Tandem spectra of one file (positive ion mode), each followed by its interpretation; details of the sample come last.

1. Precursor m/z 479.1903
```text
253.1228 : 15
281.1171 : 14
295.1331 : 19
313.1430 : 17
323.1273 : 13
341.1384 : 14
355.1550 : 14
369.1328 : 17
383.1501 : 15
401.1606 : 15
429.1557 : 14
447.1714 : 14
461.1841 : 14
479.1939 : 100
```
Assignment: Tentative composition C24H31O10+. (p = 0.81). Elutes at 391 s.
Peaks: 253.1228 C17H17O2+; 281.1171 C18H17O3+; 295.1331 C19H19O3+; 313.1430 C19H21O4+; 341.1384 C20H21O5+; 355.1550 C21H23O5+; 369.1328 C21H21O6+; 383.1501 C22H23O6+; 401.1606 C22H25O7+; 429.1557 C23H25O8+; 479.1939 C24H31O10+ precursor

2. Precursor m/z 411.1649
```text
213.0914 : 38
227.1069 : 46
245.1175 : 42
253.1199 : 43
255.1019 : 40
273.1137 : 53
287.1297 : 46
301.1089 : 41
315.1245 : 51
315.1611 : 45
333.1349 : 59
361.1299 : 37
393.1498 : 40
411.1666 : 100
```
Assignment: Composition C20H27O9+; not identified further. A better scan would help confirm this. Elutes at 386 s.

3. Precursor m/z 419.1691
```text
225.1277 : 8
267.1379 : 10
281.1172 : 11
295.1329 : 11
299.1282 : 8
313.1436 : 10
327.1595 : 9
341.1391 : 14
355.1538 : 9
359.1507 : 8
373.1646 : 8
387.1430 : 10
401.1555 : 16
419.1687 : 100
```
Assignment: Tentative composition C22H27O8+. A better scan would help confirm this. (p = 0.90). Elutes at 389 s.
Peaks: 225.1277 C16H17O+; 267.1379 C18H19O2+; 281.1172 C18H17O3+; 295.1329 C19H19O3+; 299.1282 C18H19O4+; 313.1436 C19H21O4+; 327.1595 C20H23O4+; 341.1391 C20H21O5+; 355.1538 C21H23O5+; 373.1646 C21H25O6+; 387.1430 C21H23O7+; 419.1687 C22H27O8+ precursor

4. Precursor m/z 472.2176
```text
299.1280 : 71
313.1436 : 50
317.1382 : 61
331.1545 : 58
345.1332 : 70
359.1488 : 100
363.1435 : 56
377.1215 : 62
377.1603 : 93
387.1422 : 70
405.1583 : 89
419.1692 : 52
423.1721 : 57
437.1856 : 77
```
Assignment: Likely formula C22H30O10 ([M+NH4]+, ion C22H34NO10+). Elutes at 388 s.

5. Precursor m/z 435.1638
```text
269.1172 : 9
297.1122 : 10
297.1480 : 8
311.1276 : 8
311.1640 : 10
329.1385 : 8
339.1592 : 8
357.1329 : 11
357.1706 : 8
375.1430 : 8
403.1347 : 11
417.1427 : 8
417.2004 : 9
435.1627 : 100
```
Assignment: Tentative composition C22H27O9+. A better scan would help confirm this. (p = 0.83). Elutes at 392 s.
Peaks: 269.1172 C17H17O3+; 297.1122 C18H17O4+; 297.1480 C19H21O3+; 311.1276 C19H19O4+; 311.1640 C20H23O3+; 329.1385 C19H21O5+; 339.1592 C21H23O4+; 357.1329 C20H21O6+; 357.1706 C21H25O5+; 375.1430 C20H23O7+; 435.1627 C22H27O9+ precursor

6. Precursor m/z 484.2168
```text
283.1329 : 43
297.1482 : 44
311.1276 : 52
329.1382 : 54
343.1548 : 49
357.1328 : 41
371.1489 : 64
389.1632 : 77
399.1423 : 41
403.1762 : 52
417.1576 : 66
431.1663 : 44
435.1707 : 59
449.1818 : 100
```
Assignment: Composition C23H34NO10+; not identified further. Elutes at 386 s.

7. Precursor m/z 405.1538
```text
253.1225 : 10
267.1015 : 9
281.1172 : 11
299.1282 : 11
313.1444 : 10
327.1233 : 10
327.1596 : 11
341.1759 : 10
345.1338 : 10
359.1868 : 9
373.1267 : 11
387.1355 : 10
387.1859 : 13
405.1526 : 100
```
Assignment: Tentative composition C21H25O8+. Another ion of the same compound would help confirm this. (p = 0.84). Elutes at 387 s.
Peaks: 253.1225 C17H17O2+; 267.1015 C17H15O3+; 281.1172 C18H17O3+; 299.1282 C18H19O4+; 313.1444 C19H21O4+; 327.1233 C19H19O5+; 327.1596 C20H23O4+; 345.1338 C19H21O6+; 405.1526 C21H25O8+ precursor

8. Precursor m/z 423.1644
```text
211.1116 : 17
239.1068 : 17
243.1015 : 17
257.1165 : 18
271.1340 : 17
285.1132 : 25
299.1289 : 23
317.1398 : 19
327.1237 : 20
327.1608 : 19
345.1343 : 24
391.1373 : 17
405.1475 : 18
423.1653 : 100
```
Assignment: Likely formula C21H26O9 ([M+H]+, ion C21H27O9+). (p = 0.89). Elutes at 389 s.
Peaks: 211.1116 C15H15O+; 239.1068 C16H15O2+; 243.1015 C15H15O3+; 257.1165 C16H17O3+; 327.1237 C19H19O5+; 345.1343 C19H21O6+; 423.1653 C21H27O9+ precursor

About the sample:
Source given for the study: environmental samples
Instrument: Q Exactive
Preparation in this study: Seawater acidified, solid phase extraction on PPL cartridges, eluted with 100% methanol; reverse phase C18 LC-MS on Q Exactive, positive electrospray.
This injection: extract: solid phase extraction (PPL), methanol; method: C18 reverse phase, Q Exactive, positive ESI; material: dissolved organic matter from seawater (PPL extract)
Dataset: Lab ETNP 2017 and 2018
Tags: DOM, marine metabolomes
